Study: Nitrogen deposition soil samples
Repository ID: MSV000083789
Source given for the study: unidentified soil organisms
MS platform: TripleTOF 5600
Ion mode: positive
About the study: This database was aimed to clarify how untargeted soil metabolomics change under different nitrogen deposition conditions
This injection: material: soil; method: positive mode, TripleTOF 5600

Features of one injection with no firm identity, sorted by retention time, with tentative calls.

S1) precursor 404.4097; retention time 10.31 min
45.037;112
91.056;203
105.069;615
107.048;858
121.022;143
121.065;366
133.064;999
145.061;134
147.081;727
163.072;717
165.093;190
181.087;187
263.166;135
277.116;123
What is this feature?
Not annotated.

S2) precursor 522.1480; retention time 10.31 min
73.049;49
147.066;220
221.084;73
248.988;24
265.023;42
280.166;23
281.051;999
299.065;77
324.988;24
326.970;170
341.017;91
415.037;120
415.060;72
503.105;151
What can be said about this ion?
Reads as siloxane background ion.

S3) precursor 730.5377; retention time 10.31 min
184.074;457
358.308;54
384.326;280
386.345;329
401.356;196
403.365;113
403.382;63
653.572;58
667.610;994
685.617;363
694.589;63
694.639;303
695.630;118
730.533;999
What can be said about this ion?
Best ion formula, uncertain: C40H77NO8P+.

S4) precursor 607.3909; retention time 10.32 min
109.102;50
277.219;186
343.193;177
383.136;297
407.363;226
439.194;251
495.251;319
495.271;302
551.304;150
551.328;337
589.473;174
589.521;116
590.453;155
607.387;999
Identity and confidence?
Best ion formula, uncertain: C38H56O4P+. A better scan would help confirm this.

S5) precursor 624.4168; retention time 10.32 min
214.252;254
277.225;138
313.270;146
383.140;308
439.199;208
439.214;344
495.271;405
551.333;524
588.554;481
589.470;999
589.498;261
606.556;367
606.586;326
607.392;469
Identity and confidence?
Best ion formula, uncertain: C38H59NO4P+. This ion alone may not settle the call.

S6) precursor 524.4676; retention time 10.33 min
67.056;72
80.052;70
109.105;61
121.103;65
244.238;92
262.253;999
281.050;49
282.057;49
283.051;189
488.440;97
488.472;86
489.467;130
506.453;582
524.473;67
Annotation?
A weak lead: Cer 32:2;O3, C32H61NO4, [M+H]+. A better scan would help confirm this.
Assigned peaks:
- 121.103: C9H13+
- 262.253: C18H32N+
- 506.453: C32H60NO3+
- 524.473: precursor

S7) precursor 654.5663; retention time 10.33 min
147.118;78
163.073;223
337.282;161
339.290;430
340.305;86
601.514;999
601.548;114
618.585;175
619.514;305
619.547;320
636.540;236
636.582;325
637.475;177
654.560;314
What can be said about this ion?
Best ion formula, uncertain: C39H76NO6+.
Assigned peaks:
- 147.118: C11H15+
- 163.073: C10H11O2+
- 339.290: C21H39O3+
- 601.514: C39H69O4+
- 654.560: precursor

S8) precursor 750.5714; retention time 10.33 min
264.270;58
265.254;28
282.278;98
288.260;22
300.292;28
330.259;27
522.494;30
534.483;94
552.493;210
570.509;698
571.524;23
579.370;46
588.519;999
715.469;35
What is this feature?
A weak lead: HexCer 34:0;O5, C40H79NO11, [M+H]+.
Assigned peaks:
- 264.270: C18H34N+
- 282.278: C18H36NO+
- 552.493: C34H66NO4+
- 570.509: C34H68NO5+
- 579.370: C29H55O11+
- 588.519: C34H70NO6+

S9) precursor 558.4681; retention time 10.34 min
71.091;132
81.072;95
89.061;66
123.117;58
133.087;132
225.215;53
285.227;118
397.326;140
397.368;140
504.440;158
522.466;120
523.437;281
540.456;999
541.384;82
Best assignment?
Best ion formula, uncertain: C32H64NO6+. The call may need more than this one scan.
Assigned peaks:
- 123.117: C9H15+
- 397.368: C25H49O3+
- 504.440: C32H58NO3+
- 523.437: C32H59O5+
- 540.456: C32H62NO5+

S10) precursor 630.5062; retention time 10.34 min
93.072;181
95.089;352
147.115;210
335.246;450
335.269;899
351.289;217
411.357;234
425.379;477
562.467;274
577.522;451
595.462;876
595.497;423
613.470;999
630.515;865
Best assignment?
The ion is C39H68NO5+. A better scan would help confirm this.

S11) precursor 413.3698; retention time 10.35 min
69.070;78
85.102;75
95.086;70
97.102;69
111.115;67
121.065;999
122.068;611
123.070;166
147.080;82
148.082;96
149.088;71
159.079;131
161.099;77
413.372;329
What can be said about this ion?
Best ion formula, uncertain: C29H47O+. The selected precursor is its M+2 isotope peak.

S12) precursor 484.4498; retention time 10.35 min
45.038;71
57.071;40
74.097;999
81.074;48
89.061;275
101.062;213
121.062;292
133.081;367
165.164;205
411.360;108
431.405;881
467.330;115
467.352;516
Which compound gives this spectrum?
Fragments with one fitting formula: 89.061 C4H9O2+, 74.097 C4H12N+. Commonly read as 89.061 (polyethylene glycol unit), though other structures fit.

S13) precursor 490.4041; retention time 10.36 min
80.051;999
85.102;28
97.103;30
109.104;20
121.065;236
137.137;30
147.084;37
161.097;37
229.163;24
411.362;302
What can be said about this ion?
Best ion formula, uncertain: C34H52NO+.
Assigned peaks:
- 80.051: C5H6N+
- 121.065: C8H9O+
- 411.362: C29H47O+

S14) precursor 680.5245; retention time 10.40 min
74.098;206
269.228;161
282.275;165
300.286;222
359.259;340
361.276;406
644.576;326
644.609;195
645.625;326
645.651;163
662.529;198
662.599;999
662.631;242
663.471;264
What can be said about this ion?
Best ion formula, uncertain: C43H70NO5+.

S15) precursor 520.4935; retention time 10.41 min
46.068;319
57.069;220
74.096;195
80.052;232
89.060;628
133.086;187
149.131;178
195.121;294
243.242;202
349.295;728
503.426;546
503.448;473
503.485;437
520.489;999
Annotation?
Fragments with one fitting formula: 89.060 C4H9O2+, 74.096 C4H12N+, 57.069 C4H9+. Commonly read as 89.060 (polyethylene glycol unit), though other structures fit.
